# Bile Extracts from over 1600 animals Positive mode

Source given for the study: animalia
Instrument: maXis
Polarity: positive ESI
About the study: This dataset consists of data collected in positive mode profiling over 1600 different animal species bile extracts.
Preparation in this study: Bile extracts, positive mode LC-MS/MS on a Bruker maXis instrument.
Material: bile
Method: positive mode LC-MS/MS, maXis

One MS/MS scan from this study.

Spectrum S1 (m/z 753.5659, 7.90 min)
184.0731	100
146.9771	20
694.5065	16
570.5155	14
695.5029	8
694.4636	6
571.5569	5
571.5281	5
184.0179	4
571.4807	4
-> Tentative composition C43H79NO7P+.
